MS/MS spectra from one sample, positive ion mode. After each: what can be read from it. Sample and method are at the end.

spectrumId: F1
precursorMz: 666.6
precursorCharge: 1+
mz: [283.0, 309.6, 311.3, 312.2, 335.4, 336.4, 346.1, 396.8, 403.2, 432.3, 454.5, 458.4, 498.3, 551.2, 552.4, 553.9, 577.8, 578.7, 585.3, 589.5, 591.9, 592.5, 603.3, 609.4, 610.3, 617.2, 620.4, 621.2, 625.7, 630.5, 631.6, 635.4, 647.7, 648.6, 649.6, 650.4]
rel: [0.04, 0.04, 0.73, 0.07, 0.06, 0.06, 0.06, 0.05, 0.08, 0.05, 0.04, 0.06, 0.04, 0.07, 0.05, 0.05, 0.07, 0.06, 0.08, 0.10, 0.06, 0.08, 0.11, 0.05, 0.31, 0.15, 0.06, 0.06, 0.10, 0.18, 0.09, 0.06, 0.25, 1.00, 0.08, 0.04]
Ion formula probably C41H80NO5+. This spectrum alone may not be enough to confirm it. Observed at 6102 s. Collision energy 35.

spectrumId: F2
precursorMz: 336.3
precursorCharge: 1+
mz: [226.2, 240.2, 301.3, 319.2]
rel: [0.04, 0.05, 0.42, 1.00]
Ion formula probably C22H42NO+. This spectrum alone may not be enough to confirm it. Observed at 6101 s. Collision energy 35.

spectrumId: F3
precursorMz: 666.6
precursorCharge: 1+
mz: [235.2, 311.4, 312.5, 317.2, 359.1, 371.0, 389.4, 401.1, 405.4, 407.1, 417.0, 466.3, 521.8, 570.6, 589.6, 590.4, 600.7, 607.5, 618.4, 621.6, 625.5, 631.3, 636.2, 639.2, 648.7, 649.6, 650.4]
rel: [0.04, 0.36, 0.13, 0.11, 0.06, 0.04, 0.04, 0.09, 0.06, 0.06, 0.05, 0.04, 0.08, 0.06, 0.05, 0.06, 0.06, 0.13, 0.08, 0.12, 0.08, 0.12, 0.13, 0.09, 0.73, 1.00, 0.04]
Ion formula probably C41H80NO5+. This spectrum alone may not be enough to confirm it. Observed at 6163 s. Collision energy 35.

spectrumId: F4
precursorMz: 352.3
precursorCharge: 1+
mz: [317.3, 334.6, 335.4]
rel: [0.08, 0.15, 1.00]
Ion formula probably C22H42NO2+. This spectrum alone may not be enough to confirm it. Observed at 6167 s. Collision energy 35.

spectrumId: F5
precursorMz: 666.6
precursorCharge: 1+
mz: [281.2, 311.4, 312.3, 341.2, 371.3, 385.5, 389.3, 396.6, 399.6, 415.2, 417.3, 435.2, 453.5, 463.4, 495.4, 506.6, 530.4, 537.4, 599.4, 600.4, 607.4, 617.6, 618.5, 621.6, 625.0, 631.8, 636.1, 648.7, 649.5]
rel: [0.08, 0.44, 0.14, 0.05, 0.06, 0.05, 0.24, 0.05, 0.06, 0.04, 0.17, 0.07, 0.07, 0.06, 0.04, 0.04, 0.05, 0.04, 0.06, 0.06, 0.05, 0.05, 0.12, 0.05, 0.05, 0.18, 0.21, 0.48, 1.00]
Ion formula probably C41H80NO5+. This spectrum alone may not be enough to confirm it. Observed at 6166 s. Collision energy 35.

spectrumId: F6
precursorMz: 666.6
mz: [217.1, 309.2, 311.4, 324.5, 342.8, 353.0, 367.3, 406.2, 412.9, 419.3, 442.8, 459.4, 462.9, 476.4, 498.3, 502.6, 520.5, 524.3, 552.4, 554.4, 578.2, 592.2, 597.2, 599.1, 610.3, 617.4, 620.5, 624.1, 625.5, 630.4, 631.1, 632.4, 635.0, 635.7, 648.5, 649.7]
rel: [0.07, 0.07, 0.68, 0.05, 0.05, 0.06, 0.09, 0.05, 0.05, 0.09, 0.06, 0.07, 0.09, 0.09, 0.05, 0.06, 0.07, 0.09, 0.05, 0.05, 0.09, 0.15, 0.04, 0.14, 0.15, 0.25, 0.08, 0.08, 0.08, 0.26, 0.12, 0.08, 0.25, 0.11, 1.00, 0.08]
Ion formula probably C41H80NO5+. This spectrum alone may not be enough to confirm it. Observed at 6079 s. Collision energy 35.

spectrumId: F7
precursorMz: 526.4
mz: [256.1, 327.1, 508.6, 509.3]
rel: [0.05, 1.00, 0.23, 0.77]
Ion formula probably C27H60NO8+. This spectrum alone may not be enough to confirm it. The spectrum may be mixed. Observed at 6105 s. Collision energy 35.

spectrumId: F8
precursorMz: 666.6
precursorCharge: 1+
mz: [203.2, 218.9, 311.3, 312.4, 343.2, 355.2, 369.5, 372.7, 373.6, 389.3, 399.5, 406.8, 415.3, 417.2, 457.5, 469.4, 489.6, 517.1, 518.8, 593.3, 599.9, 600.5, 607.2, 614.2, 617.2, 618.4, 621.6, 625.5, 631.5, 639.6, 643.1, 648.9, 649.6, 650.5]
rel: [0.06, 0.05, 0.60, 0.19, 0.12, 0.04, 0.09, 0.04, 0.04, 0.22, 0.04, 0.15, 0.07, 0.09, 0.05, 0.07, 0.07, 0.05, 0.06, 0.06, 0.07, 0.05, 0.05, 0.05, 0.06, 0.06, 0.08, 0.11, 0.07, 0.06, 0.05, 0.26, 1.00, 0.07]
Ion formula probably C41H80NO5+. This spectrum alone may not be enough to confirm it. Observed at 6113 s. Collision energy 35.

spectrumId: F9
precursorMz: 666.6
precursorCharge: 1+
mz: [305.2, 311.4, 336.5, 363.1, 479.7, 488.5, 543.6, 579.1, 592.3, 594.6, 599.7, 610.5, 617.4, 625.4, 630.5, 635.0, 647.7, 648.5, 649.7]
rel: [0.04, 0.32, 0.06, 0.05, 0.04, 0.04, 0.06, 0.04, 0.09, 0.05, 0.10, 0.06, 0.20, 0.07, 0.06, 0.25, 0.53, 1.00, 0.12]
Ion formula probably C41H80NO5+. This spectrum alone may not be enough to confirm it. Observed at 6153 s. Collision energy 35.

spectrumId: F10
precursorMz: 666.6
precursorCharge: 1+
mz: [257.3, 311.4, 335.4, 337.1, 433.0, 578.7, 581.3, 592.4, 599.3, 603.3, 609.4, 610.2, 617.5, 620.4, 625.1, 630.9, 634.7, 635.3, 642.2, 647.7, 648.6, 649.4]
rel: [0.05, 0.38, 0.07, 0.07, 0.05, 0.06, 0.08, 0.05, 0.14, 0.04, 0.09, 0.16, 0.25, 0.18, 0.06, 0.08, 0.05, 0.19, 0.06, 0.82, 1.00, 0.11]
Ion formula probably C41H80NO5+. This spectrum alone may not be enough to confirm it. Observed at 6155 s. Collision energy 35.

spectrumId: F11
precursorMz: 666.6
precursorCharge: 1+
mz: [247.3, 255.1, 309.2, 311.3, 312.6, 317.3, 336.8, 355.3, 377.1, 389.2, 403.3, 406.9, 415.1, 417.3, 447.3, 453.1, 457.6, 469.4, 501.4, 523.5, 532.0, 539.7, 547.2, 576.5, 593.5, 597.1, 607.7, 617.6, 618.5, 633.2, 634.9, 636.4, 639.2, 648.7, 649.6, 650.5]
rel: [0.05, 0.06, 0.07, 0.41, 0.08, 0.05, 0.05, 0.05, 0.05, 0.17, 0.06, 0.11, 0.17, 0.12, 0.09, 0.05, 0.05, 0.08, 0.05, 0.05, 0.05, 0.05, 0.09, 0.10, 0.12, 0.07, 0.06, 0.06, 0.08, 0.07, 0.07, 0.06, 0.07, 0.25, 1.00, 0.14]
Ion formula probably C41H80NO5+. This spectrum alone may not be enough to confirm it. Observed at 6139 s. Collision energy 35.

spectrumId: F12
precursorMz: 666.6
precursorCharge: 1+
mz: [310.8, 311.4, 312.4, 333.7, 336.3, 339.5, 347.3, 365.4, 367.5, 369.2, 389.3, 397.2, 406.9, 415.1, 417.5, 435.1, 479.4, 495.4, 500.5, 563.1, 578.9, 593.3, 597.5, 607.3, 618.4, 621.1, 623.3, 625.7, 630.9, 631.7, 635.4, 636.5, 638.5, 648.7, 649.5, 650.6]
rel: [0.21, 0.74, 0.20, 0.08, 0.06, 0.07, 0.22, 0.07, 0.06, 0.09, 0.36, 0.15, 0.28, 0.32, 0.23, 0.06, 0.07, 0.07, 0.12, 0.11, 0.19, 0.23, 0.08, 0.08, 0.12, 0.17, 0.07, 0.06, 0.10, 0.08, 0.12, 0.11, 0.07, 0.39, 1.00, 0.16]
Ion formula probably C41H80NO5+. This spectrum alone may not be enough to confirm it. Observed at 6111 s. Collision energy 35.

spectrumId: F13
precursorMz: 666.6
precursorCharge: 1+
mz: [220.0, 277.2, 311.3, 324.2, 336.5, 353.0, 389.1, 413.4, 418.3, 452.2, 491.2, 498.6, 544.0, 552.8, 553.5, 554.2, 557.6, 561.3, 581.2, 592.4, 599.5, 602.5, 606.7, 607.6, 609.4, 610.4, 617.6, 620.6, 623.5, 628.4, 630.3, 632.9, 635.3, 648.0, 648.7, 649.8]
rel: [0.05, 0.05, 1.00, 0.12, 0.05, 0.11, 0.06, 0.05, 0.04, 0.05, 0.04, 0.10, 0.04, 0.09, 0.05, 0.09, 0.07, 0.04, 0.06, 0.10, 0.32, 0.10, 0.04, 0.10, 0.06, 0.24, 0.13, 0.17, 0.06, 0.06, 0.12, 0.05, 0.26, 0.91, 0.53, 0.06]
Ion formula probably C41H80NO5+. This spectrum alone may not be enough to confirm it. Observed at 6100 s. Collision energy 35.

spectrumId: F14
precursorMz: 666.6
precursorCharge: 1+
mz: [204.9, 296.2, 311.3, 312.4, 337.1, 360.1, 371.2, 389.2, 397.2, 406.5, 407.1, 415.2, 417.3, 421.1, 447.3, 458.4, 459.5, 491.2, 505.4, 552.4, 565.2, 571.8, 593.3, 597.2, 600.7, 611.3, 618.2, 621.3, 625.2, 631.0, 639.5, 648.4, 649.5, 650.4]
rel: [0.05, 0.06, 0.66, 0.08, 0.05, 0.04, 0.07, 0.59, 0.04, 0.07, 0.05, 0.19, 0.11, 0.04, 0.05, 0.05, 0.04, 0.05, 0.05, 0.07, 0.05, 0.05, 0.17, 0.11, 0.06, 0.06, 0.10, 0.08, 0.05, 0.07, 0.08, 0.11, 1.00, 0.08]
Ion formula probably C41H80NO5+. This spectrum alone may not be enough to confirm it. Observed at 6115 s. Collision energy 35.

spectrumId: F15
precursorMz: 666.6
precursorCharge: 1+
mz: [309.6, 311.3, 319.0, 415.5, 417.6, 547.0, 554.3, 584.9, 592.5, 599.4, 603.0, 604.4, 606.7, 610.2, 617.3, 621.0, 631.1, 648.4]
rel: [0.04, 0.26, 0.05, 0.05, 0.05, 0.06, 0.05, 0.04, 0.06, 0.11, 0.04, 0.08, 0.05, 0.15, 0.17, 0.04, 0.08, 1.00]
Ion formula probably C41H80NO5+. This spectrum alone may not be enough to confirm it. Observed at 6129 s. Collision energy 35.

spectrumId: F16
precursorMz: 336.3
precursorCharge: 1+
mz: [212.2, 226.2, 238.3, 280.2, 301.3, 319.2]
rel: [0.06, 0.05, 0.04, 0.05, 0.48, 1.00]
Ion formula probably C22H42NO+. This spectrum alone may not be enough to confirm it. Observed at 6099 s. Collision energy 35.

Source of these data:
Mass spectrometer: LTQ-FT (Thermo Fisher Scientific)
Sample metadata: a blank or control run
Dataset: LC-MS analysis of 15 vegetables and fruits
